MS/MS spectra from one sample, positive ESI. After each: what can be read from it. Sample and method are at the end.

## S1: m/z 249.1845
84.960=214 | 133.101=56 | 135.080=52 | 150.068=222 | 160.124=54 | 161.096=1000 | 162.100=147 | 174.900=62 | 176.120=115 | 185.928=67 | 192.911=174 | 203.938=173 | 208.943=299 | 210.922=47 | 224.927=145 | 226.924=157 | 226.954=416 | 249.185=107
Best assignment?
Ion C16H25O2+, likely [M+H]+ of C16H24O2; structure open. Some main peaks are unassigned, so the spectrum may be mixed. RT = 0.1 min

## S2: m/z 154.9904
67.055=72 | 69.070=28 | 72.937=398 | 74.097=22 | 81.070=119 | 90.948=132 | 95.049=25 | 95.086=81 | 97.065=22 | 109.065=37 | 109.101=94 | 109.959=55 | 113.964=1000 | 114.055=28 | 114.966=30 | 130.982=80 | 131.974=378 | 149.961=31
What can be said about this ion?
Likely inorganic or metal-containing ion. RT = 0.1 min

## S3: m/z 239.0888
57.070=65 <C4H9+> | 59.050=221 <C3H7O+> | 73.029=102 <C3H5O2+> | 81.070=70 <C6H9+> | 84.960=82 | 89.060=1000 <C4H9O2+> | 95.086=181 <C7H11+> | 103.039=222 <C4H7O3+> | 105.033=405 <C7H5O+> | 109.102=66 <C8H13+> | 119.085=99 <C9H11+> | 133.086=353 | 136.904=178 | 163.075=343 <C10H11O2+> | 195.122=335 | 215.919=95 | 216.915=211 | 239.089=798 <C10H16NaO5+ precursor>
What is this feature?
[M+Na]+ of C10H16O5; best candidate, uncertain: Lactone G (AA-DEG), O=C1CCCCC(=O)OCCOCCO1. Another ion of the same compound would help confirm this. RT = 0.1 min

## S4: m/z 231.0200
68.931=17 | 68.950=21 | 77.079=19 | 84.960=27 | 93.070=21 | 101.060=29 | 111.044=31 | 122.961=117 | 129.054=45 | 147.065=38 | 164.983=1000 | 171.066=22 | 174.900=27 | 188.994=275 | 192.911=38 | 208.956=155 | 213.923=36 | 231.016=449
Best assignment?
Likely inorganic or metal-containing ion. RT = 0.2 min

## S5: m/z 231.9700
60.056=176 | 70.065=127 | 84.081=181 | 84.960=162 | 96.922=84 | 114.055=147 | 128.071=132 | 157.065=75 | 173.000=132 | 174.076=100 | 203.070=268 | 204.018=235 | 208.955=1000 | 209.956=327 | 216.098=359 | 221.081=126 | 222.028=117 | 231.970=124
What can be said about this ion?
Likely inorganic or metal-containing ion. RT = 0.2 min

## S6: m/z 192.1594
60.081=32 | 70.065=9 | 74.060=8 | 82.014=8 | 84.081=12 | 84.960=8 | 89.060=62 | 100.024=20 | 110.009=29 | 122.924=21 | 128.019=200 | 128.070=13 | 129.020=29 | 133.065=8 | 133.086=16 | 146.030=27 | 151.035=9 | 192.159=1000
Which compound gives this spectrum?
Tentative composition C9H22NO3+. RT = 0.3 min

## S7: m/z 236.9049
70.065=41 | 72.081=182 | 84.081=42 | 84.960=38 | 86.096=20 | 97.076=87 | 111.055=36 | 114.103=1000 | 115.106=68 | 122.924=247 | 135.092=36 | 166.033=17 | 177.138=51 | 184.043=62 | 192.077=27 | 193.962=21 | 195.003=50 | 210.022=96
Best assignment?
Likely inorganic or metal-containing ion. This scan alone may not settle the call. RT = 0.3 min

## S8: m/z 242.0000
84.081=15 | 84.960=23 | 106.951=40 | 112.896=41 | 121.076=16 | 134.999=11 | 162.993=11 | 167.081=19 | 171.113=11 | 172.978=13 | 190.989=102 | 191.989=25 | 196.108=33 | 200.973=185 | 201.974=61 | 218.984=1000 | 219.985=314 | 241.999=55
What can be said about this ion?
Likely inorganic or metal-containing ion. RT = 0.3 min

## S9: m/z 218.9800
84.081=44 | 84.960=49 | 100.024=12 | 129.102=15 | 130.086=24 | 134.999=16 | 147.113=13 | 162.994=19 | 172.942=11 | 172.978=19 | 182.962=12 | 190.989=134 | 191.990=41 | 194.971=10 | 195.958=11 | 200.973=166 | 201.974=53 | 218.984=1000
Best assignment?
Likely inorganic or metal-containing ion. This scan alone may not settle the call. RT = 0.2 min

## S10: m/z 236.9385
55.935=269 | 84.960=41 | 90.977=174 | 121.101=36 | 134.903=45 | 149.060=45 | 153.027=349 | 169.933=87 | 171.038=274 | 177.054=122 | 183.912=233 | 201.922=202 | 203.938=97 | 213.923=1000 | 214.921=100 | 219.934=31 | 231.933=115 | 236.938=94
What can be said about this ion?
Likely inorganic or metal-containing ion. RT = 0.2 min

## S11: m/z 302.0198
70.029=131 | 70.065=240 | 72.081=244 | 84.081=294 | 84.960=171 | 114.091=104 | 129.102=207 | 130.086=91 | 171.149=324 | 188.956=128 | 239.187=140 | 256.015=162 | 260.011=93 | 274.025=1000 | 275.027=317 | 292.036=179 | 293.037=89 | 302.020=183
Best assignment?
Mass differences fit CO to 274.025, CH2O2 to 256.015. Small ions: 84.081 C5H10N+, 72.081 C4H10N+, 70.065 C4H8N+, 70.029 C3H4NO+. No confident formula. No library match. RT = 0.3 min

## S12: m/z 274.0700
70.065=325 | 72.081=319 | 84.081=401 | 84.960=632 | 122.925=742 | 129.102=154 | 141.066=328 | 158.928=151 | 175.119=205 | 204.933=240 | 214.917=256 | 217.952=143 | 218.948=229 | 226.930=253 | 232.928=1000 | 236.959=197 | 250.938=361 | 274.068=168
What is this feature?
Small ions: 84.081 C5H10N+, 72.081 C4H10N+, 70.065 C4H8N+. No confident formula. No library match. RT = 0.3 min

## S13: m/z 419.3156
57.070=430 <C4H9+> | 58.074=35 | 71.086=1000 <C5H11+> | 73.029=27 | 85.101=458 <C6H13+> | 89.060=23 | 90.977=39 | 127.148=30 | 149.023=799 <C8H5O3+> | 150.027=28 | 167.034=54 <C8H7O4+> | 366.031=26
What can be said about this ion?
Ion C26H43O4+, likely [M+H]+ of C26H42O4; structure open. Likely class: Benzene and substituted derivatives. RT = 0.2 min.
Chance of each structure for C26H42O4 [M+H]+: Diisononyl phthalate, CC(C)CCCCCCOC(=O)c1ccccc1C(=O)OCCCCCCC(C)C, p=0.30; Bis(3,5,5-trimethylhexyl) phthalate, CC(CCOC(=O)c1ccccc1C(=O)OCCC(C)CC(C)(C)C)CC(C)(C)C, p=0.05; bis(2,4-dimethylheptyl) benzene-1,2-dicarboxylate, CCCC(C)CC(C)COC(=O)c1ccccc1C(=O)OCC(C)CC(C)CCC, p=0.03; none of these, p=0.62

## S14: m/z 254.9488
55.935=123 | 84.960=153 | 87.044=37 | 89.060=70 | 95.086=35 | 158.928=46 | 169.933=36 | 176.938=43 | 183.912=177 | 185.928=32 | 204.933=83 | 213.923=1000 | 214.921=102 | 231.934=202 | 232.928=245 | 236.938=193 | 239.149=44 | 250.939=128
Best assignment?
Likely inorganic or metal-containing ion. RT = 0.1 min

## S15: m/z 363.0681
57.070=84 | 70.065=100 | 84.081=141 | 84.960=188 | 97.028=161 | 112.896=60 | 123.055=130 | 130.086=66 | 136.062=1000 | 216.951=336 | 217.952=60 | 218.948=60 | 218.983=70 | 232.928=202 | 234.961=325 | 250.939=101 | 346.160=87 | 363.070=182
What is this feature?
Small ions: 84.081 C5H10N+, 70.065 C4H8N+, 57.070 C4H9+. Formula candidates: C9H17N4NaO8P+ (60% of fragment height). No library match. RT = 0.3 min

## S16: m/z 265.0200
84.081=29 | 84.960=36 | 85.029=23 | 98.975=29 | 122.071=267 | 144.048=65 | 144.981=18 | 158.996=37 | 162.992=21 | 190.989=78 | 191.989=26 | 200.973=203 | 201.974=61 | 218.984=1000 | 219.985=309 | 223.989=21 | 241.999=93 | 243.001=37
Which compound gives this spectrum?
Likely inorganic or metal-containing ion. This scan alone may not settle the call. RT = 0.3 min

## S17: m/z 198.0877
70.065=69 <C4H8N+> | 84.081=88 <C5H10N+> | 84.960=499 | 95.060=59 <C5H7N2+> | 102.970=92 | 110.071=1000 <C5H8N3+> | 111.075=62 | 130.035=72 | 131.019=65 | 143.997=88 | 152.082=527 <C7H10N3O+> | 153.066=82 <C7H9N2O2+> | 154.035=69 | 156.077=504 <C6H10N3O2+> | 171.025=69 | 180.077=109 <C8H10N3O2+> | 189.036=114 | 198.088=269 <C8H12N3O3+ precursor>
What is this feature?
[M+H]+ of C8H11N3O3; best candidate, uncertain: N-Acetylhistidine, CC(=O)NC(Cc1cnc[nH]1)C(=O)O. Likely class: Carboxylic acids and derivatives. RT = 0.3 min.
Chance of each structure for C8H11N3O3 [M+H]+: N-Acetylhistidine, CC(=O)NC(Cc1cnc[nH]1)C(=O)O, p=0.54; none of these, p=0.46

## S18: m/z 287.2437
70.065=24 | 72.045=14 | 72.081=25 | 84.081=22 | 84.960=22 | 99.092=15 | 100.076=1000 <C5H10NO+ from *CCCNC(C)=O> | 101.079=52 | 154.073=13 | 171.149=987 <C9H19N2O+ from *CCCCNCCCNC(C)=O> | 172.153=99 | 175.119=12 | 190.989=14 | 232.928=23 | 258.963=20 | 260.010=20 | 269.233=51 <C14H29N4O+> | 287.244=256 <C14H31N4O2+ precursor>
Best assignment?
[M+H]+ of C14H30N4O2, probably N1,N12-Diacetylspermine, CC(=O)NCCCNCCCCNCCCNC(C)=O. Likely class: Carboximidic acids and derivatives. RT = 0.3 min.
Chance of each structure for C14H30N4O2 [M+H]+: N1,N12-Diacetylspermine, CC(=O)NCCCNCCCCNCCCNC(C)=O, p=0.73; none of these, p=0.27

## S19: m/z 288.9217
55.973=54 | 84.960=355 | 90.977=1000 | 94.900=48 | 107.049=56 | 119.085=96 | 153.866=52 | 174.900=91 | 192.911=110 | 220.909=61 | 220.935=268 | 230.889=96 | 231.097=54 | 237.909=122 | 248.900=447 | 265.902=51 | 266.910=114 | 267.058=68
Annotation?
Likely inorganic or metal-containing ion. RT = 0.1 min

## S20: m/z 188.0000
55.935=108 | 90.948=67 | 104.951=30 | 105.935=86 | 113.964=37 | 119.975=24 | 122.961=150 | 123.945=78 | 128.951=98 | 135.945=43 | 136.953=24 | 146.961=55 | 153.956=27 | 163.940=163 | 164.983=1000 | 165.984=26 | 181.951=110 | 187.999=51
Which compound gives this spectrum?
Likely inorganic or metal-containing ion. RT = 0.1 min

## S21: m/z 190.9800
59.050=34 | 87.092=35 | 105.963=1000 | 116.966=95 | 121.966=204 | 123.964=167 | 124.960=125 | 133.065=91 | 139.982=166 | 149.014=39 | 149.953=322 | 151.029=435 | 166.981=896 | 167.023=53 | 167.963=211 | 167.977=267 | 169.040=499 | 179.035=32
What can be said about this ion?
Likely inorganic or metal-containing ion. RT = 0.1 min

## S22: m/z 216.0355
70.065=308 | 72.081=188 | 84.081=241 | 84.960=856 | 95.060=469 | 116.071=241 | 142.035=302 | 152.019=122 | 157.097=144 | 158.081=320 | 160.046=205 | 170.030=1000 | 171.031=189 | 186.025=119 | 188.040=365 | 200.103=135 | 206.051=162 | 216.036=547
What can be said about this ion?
Mass differences fit CO to 188.040, CH2O2 to 170.030, CH2O2 + H2O to 152.019, C2H2O3 to 142.035. No confident formula. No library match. RT = 0.3 min

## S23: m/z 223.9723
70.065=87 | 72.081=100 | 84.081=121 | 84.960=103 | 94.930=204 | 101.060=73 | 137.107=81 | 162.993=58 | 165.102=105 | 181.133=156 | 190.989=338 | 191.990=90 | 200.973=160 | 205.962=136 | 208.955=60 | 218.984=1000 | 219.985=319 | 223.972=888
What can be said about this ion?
Mass differences fit H2O to 205.962, C5H7NO3 to 94.930. No confident formula. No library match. RT = 0.3 min

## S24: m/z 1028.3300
62.008=25 | 84.045=114 <C4H6NO+> | 85.028=44 <C4H5O2+> | 114.904=24 | 126.055=565 <C6H8NO2+> | 138.055=738 <C7H8NO2+> | 139.058=36 | 144.065=98 <C6H10NO3+> | 145.050=29 | 165.808=26 | 168.066=331 <C8H10NO3+> | 186.076=311 <C8H12NO4+> | 204.087=1000 <C8H14NO5+> | 205.090=105 | 366.139=150 <C14H24NO10+> | 421.827=33 | 627.219=29 | 900.904=32
What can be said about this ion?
Tentative composition C38H62NO31+. Likely class: Organooxygen compounds. RT = 0.2 min

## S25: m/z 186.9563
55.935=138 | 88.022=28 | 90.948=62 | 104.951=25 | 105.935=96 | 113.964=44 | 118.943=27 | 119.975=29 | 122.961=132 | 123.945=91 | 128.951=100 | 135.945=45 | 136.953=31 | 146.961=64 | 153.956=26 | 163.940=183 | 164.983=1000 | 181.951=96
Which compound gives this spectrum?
Likely inorganic or metal-containing ion. RT = 0.1 min

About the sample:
Species: Rattus norvegicus
Instrument: Q Exactive
Material: feces
Data set: ONR RatStudy
